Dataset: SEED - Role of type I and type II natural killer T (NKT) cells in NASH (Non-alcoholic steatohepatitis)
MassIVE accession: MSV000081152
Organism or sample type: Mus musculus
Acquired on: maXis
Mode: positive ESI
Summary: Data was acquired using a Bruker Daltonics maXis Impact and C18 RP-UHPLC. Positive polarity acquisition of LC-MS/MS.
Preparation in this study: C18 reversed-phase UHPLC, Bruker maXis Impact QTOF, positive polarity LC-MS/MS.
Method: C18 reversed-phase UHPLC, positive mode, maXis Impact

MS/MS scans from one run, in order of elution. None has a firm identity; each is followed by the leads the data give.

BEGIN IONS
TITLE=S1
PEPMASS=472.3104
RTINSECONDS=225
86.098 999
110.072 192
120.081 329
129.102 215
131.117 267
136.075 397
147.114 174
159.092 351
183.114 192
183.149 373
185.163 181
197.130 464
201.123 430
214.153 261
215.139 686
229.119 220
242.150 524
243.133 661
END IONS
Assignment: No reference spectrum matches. No confident formula. Low-mass fragments fit 159.092 C10H11N2+. Often a marker: 159.092 (tryptophan immonium); isomers are possible.

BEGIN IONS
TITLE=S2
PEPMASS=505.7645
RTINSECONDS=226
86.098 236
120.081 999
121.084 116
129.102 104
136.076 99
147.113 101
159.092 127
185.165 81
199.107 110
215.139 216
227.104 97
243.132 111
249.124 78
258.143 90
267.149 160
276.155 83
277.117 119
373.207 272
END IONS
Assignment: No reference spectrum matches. No confident formula. Low-mass fragments fit 159.092 C10H11N2+, 147.113 C6H15N2O2+, 136.076 C8H10NO+.

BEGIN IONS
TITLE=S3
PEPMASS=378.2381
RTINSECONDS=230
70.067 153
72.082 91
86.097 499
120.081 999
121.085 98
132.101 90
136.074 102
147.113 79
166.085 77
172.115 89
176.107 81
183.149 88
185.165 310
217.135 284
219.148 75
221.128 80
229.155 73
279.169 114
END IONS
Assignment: Tentatively Val-Leu-Phe, CC(C)CC(NC(=O)C(N)C(C)C)C(=O)NC(Cc1ccccc1)C(=O)O or a related isomer (C20H31N3O4, [M+H]+). Confidence 0.51.
Peak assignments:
  86.097: C5H12N+
  132.101: C6H14NO2+
  147.113: C6H15N2O2+
  166.085: C9H12NO2+
  176.107: C11H14NO+
  183.149: C10H19N2O+ (C10H13NO3 lost)
  185.165: C10H21N2O+ (C10H11NO3 lost)
  217.135: C13H17N2O+ (C7H15NO3 lost)
  221.128: C12H17N2O2+ (C8H15NO2 lost)
  229.155: C11H21N2O3+ (C9H11NO lost)
  279.169: C15H23N2O3+ (C5H9NO lost)

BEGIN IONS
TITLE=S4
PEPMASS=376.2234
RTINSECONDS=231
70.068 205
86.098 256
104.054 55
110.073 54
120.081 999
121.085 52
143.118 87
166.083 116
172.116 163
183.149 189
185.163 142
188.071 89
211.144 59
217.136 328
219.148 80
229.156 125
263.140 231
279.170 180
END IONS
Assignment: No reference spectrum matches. No confident formula. Low-mass fragments fit 143.118 C7H15N2O+.

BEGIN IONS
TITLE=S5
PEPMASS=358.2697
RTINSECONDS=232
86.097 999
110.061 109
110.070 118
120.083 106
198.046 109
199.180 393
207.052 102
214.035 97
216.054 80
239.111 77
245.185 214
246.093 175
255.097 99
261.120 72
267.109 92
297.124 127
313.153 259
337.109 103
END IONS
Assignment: Ion formula probably C18H36N3O4+. Confidence 0.56.
Structure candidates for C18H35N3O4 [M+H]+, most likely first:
  Leu-leu-leu, CC(C)CC(N)C(=O)NC(CC(C)C)C(=O)NC(CC(C)C)C(=O)O: 0.23
  Ile-Ile-Ile, CCC(C)C(N)C(=O)NC(C(=O)NC(C(=O)O)C(C)CC)C(C)CC: 0.10
  Ile-Leu-Leu, CCC(C)C(N)C(=O)NC(CC(C)C)C(=O)NC(CC(C)C)C(=O)O: 0.03
  Ile-Ile-Leu, CCC(C)C(N)C(=O)NC(C(=O)NC(CC(C)C)C(=O)O)C(C)CC: 0.03
  other: 0.61
Peak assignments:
  86.097: C5H12N+
  110.061: C6H8NO+
  199.180: C11H23N2O+ (C7H13NO3 lost)
  245.185: C12H25N2O3+ (C6H11NO lost)

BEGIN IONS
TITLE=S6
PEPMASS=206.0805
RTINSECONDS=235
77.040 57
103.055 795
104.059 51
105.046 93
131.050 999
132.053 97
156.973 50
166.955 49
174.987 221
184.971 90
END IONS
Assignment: Ion formula probably C11H12NO3+. This scan alone may not settle the call. Confidence 0.89.
Peak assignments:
  103.055: C8H7+ (C3H5NO3 lost)
  131.050: C9H7O+ (C2H5NO2 lost)

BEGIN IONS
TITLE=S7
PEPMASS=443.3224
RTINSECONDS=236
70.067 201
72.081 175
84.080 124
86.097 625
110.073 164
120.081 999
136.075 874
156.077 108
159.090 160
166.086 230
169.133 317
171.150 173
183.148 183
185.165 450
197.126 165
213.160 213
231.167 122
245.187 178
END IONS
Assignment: Ion formula probably C22H43N4O5+. Confidence 0.69.
Peak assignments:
  72.081: C4H10N+
  84.080: C5H10N+
  86.097: C5H12N+
  136.075: C8H10NO+
  156.077: C6H10N3O2+
  166.086: C9H12NO2+
  169.133: C9H17N2O+
  171.150: C9H19N2O+
  185.165: C10H21N2O+
  213.160: C11H21N2O2+
  245.187: C12H25N2O3+ (C10H18N2O2 lost)

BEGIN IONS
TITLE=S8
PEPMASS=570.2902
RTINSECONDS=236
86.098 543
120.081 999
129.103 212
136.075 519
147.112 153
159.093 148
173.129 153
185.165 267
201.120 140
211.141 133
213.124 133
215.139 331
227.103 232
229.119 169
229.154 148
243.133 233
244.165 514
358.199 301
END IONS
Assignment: Ion formula probably C29H40N5O7+. This spectrum alone may not be enough to confirm it. Confidence 0.71.
Peak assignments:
  129.103: C6H13N2O+
  136.075: C8H10NO+
  173.129: C8H17N2O2+
  185.165: C10H21N2O+
  213.124: C10H17N2O3+
  215.139: C10H19N2O3+
  227.103: C10H15N2O4+
  229.119: C10H17N2O4+
  243.133: C9H17N5O3+•
  244.165: C11H22N3O3+

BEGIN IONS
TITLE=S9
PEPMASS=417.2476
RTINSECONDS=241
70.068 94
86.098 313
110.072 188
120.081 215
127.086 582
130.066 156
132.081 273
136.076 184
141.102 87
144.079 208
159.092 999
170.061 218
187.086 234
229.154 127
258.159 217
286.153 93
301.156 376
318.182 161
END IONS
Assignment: Ion C22H33N4O4+, likely [M+H]+ of C22H32N4O4; structure open. Class: Polypeptides. Confidence 0.97.
Structure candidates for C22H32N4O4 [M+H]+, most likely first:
  CC(C)CC(NC(=O)C(Cc1c[nH]c2ccccc12)NC(=O)C(N)C(C)C)C(=O)O: 0.08
  CCC(C)C(NC(=O)C(Cc1c[nH]c2ccccc12)NC(=O)C(N)C(C)C)C(=O)O: 0.05
  other: 0.87
Peak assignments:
  110.072: C5H8N3+
  127.086: C6H11N2O+
  130.066: C9H8N+
  132.081: C9H10N+
  136.076: C8H10NO+
  141.102: C7H13N2O+
  159.092: C10H11N2+
  170.061: C11H8NO+
  187.086: C11H11N2O+
  229.154: C11H21N2O3+ (C11H12N2O lost)
  258.159: C15H20N3O+ (C7H13NO3 lost)
  301.156: C17H21N2O3+ (C5H12N2O lost)
  318.182: C17H24N3O3+ (C5H9NO lost)

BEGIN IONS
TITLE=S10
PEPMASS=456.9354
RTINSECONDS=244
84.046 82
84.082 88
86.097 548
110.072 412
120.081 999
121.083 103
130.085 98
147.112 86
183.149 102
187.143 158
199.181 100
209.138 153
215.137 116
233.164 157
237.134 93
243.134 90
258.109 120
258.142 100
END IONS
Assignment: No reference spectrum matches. No confident formula.

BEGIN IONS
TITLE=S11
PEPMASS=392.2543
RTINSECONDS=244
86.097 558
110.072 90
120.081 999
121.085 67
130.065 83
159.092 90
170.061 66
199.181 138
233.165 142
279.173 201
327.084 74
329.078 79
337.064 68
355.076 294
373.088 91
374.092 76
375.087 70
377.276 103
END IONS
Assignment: Tentatively Leu-Ile-Phe, CCC(C)C(NC(=O)C(N)CC(C)C)C(=O)NC(Cc1ccccc1)C(=O)O or a related isomer (C21H33N3O4, [M+H]+). Confidence 0.52.
Structure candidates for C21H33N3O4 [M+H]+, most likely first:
  Leu-Leu-Phe, CC(C)CC(N)C(=O)NC(CC(C)C)C(=O)NC(Cc1ccccc1)C(=O)O: 0.23
  Ile-Leu-Phe, CCC(C)C(N)C(=O)NC(CC(C)C)C(=O)NC(Cc1ccccc1)C(=O)O: 0.04
  Leu-Ile-Phe, CCC(C)C(NC(=O)C(N)CC(C)C)C(=O)NC(Cc1ccccc1)C(=O)O: 0.03
  other: 0.70
Peak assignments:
  86.097: C5H12N+
  110.072: C5H8N3+
  130.065: C9H8N+
  159.092: C10H11N2+
  170.061: C11H8NO+
  199.181: C11H23N2O+ (C10H11NO3 lost)
  233.165: C14H21N2O+ (C7H13NO3 lost)
  279.173: C18H21N3+•

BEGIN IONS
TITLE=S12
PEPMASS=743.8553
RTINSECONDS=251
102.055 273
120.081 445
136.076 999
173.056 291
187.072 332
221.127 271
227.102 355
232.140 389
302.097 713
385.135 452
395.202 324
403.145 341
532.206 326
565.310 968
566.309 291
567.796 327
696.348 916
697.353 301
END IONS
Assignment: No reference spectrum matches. No confident formula. Low-mass fragments fit 136.076 C8H10NO+, 102.055 C4H8NO2+. Often a marker: 136.076 (tyrosine immonium); isomers are possible.

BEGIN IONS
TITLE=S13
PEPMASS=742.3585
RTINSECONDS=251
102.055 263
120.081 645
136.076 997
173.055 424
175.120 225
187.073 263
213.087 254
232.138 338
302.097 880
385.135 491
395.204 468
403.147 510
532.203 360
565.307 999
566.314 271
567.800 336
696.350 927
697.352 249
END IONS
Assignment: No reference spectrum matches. No confident formula. Low-mass fragments fit 136.076 C8H10NO+, 102.055 C4H8NO2+. Often a marker: 136.076 (tyrosine immonium); isomers are possible.

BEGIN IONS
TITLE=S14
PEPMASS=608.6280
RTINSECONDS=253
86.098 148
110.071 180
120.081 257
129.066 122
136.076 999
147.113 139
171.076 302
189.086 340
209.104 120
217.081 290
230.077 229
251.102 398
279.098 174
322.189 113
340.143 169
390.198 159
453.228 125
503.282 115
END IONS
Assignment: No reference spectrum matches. No confident formula. Low-mass fragments fit 171.076 C7H11N2O3+, 147.113 C6H15N2O2+, 129.066 C5H9N2O2+, 110.071 C5H8N3+. Often a marker: 110.071 (histidine immonium); isomers are possible.

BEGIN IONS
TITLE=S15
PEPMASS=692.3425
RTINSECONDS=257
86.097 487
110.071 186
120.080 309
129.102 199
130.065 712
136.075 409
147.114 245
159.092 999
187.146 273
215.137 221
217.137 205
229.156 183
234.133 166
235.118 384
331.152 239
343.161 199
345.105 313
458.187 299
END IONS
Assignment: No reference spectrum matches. No confident formula. Low-mass fragments fit 159.092 C10H11N2+, 130.065 C9H8N+, 110.071 C5H8N3+. Often a marker: 159.092 (tryptophan immonium), 130.065 (indole methylene), 110.071 (histidine immonium); isomers are possible.
